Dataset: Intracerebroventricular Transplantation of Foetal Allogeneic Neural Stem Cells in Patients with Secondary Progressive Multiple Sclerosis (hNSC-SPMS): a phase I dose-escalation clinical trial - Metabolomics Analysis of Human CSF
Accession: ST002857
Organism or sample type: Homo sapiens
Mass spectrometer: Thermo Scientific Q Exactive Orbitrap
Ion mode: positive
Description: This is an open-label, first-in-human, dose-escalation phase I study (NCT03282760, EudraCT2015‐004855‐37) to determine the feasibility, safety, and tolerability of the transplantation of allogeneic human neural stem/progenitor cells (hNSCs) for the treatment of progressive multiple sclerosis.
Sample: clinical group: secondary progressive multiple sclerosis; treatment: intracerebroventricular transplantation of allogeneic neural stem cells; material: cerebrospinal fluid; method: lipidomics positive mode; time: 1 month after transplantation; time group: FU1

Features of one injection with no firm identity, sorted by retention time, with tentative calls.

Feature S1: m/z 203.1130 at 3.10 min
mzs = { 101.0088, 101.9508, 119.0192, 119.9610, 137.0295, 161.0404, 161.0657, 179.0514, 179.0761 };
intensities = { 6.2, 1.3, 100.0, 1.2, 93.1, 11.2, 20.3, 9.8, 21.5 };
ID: Reads as magnesium adduct ion (MgC8H19O4+).

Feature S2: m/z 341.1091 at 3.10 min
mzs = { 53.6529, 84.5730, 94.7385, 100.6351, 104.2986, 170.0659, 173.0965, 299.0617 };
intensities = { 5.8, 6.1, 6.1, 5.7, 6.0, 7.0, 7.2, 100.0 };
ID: Likely siloxane background ion. A better scan would help confirm this.

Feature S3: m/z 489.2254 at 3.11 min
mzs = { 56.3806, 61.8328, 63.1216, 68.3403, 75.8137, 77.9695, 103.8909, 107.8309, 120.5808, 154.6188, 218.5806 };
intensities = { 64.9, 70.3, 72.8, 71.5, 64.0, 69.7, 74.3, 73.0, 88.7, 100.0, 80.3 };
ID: The ion is C28H34NaO6+. This ion alone may not settle the call. Much of the strong signal is not assigned to this ion.

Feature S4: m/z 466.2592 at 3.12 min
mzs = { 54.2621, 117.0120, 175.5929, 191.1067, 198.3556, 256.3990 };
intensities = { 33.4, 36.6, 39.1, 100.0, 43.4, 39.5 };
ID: The ion is C28H36NO5+. A better scan would help confirm this. Much of the strong signal is not assigned to this ion.

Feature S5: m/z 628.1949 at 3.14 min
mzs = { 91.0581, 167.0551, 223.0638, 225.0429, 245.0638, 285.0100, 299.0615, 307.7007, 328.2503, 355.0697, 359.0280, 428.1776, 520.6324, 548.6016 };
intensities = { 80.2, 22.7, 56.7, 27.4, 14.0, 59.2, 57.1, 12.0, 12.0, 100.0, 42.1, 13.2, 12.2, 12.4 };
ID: Likely siloxane background ion.

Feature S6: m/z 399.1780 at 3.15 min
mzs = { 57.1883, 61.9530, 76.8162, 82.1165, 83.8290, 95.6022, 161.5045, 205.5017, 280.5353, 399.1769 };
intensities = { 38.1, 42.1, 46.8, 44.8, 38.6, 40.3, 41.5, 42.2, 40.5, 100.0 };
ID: The ion is C21H28NaO6+. This ion alone may not settle the call. Much of the strong signal is not assigned to this ion.

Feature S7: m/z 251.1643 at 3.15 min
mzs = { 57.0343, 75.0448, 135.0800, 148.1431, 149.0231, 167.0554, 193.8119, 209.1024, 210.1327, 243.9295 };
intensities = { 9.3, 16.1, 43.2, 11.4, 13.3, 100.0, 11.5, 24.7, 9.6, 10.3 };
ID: Best ion formula, uncertain: C15H23O3+. The call may need more than this one scan. Much of the strong signal is not assigned to this ion. The spectrum may be mixed.

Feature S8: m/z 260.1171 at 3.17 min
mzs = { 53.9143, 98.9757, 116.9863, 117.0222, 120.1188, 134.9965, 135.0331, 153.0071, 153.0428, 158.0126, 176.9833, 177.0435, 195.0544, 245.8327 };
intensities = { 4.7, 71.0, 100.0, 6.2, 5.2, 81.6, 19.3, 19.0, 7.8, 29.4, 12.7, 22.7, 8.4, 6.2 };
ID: Reads as calcium adduct ion (CaC10H22NO4+).

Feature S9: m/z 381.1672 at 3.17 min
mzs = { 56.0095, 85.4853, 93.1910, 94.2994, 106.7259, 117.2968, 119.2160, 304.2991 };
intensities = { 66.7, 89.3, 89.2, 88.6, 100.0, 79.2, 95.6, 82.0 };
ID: The ion is C21H26NaO5+. This ion alone may not settle the call. Much of the strong signal is not assigned to this ion.

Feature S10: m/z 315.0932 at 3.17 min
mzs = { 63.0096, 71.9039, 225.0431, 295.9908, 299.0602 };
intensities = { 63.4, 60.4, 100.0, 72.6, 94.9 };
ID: Likely siloxane background ion. A better scan would help confirm this.

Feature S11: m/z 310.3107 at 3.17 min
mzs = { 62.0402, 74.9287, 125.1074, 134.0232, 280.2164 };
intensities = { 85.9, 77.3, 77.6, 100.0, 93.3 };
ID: Best ion formula, uncertain: C20H40NO+. Much of the strong signal is not assigned to this ion.

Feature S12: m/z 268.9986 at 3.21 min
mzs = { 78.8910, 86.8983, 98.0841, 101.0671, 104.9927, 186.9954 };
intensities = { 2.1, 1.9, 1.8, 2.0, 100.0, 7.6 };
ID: Reads as salt cluster ion (C6H9O6Na4+). A better scan would help confirm this.

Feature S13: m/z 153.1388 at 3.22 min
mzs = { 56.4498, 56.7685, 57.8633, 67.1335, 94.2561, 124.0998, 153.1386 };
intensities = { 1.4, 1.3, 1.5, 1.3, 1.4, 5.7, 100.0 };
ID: The ion is C9H17N2+. A better scan would help confirm this.

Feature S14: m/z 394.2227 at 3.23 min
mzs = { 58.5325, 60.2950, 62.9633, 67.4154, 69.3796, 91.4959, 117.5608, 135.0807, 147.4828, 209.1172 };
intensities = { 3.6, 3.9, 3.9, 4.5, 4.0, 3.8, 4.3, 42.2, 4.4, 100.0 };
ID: [M+NH4]+ of C21H28O6, probably Bisphenol A bis(2,3-dihydroxypropyl) ether, CC(C)(c1ccc(OCC(O)CO)cc1)c1ccc(OCC(O)CO)cc1. Class: Benzene and substituted derivatives.
Possible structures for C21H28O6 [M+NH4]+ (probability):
  0.81 Bisphenol A bis(2,3-dihydroxypropyl) ether, CC(C)(c1ccc(OCC(O)CO)cc1)c1ccc(OCC(O)CO)cc1
  0.19 none of these
Annotated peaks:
  135.0807 = C9H11O+
  209.1172 = C12H17O3+

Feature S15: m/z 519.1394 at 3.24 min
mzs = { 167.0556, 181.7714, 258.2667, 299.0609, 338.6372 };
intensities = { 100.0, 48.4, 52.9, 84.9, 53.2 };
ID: Likely siloxane background ion. A better scan would help confirm this.

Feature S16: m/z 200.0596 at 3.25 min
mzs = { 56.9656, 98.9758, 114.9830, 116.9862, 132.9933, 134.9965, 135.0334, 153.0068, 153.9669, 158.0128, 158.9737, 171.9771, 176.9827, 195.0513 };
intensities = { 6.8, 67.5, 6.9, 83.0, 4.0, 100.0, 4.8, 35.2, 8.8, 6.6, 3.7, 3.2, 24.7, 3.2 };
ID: Reads as calcium adduct ion (CaC8H13N2Na+).

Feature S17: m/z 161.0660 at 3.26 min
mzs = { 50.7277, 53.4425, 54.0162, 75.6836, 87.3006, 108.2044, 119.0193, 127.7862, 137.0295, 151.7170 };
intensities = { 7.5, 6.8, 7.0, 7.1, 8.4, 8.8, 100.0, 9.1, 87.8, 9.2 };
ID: Reads as magnesium adduct ion (MgC5H13O4+). A better scan would help confirm this.

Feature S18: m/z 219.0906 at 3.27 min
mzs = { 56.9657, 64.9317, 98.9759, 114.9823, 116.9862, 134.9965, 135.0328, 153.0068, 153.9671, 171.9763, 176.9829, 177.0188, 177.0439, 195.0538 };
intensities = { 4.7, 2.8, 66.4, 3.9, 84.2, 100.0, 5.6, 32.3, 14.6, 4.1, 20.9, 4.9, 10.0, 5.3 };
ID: Reads as calcium adduct ion (CaC8H19O4+).

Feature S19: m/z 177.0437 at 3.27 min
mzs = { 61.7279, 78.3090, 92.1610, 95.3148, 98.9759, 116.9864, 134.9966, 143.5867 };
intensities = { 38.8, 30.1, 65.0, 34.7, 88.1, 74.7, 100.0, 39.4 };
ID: Reads as calcium adduct ion (CaC5H13O4+).

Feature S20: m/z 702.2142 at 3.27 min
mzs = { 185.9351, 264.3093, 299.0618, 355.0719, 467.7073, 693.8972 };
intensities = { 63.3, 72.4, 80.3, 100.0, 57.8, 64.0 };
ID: Likely siloxane background ion. A better scan would help confirm this.

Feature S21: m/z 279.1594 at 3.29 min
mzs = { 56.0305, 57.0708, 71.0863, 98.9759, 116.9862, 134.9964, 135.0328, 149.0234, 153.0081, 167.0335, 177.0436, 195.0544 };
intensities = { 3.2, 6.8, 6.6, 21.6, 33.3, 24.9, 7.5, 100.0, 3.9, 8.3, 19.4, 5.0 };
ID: [M+H]+ of C16H22O4; best candidate, uncertain: MEHP, CCCCC(CC)COC(=O)c1ccccc1C(=O)O.
Possible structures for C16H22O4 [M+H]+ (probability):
  0.54 MEHP, CCCCC(CC)COC(=O)c1ccccc1C(=O)O
  0.08 Dibutyl phthalate, CCCCOC(=O)c1ccccc1C(=O)OCCCC
  0.06 Octyl hydrogen phthalate, CCCCCCCCOC(=O)c1ccccc1C(=O)O
  0.04 Diisobutyl phthalate, CC(C)COC(=O)c1ccccc1C(=O)OCC(C)C
  0.28 none of these
Annotated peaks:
  57.0708 = C4H9+
  71.0863 = C5H11+
  149.0234 = C8H5O3+
  167.0335 = C8H7O4+

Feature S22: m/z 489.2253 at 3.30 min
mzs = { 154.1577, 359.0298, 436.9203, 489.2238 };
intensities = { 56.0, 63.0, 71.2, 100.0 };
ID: The ion is C28H34NaO6+. This ion alone may not settle the call. Much of the strong signal is not assigned to this ion.

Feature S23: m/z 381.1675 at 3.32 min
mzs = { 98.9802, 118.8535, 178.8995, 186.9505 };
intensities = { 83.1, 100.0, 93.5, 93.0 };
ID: The ion is C21H26NaO5+. This ion alone may not settle the call. Much of the strong signal is not assigned to this ion.

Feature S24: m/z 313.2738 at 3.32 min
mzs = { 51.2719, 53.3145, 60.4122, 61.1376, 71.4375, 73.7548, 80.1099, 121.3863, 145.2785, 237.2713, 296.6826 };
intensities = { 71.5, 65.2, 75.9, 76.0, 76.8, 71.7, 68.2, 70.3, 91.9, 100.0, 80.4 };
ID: Best ion formula, uncertain: C19H37O3+. A better scan would help confirm this. Much of the strong signal is not assigned to this ion.

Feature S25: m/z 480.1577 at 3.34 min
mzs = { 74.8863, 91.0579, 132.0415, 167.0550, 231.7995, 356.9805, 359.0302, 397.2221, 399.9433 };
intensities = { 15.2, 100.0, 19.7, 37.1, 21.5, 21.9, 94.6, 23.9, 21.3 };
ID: Likely siloxane background ion.

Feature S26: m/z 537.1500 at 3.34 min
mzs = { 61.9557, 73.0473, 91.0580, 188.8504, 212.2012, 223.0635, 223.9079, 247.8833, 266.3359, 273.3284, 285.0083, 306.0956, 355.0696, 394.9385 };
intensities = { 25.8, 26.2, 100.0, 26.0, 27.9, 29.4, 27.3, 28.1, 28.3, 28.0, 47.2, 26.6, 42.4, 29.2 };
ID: Likely siloxane background ion. A better scan would help confirm this.

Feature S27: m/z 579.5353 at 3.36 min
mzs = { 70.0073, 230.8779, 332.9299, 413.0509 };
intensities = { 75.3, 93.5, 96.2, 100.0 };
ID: Best ion formula, uncertain: C37H71O4+. A better scan would help confirm this. Much of the strong signal is not assigned to this ion.

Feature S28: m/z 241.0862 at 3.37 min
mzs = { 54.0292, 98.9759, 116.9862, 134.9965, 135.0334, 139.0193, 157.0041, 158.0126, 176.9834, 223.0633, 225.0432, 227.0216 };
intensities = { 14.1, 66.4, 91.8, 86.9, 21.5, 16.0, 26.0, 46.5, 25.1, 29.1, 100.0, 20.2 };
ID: Reads as calcium adduct ion (CaC9H17N2O3+). The spectrum may be mixed.

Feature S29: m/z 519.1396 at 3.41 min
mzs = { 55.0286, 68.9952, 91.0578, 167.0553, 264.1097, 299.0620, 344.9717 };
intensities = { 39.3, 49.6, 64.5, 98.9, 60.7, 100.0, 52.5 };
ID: Likely siloxane background ion.
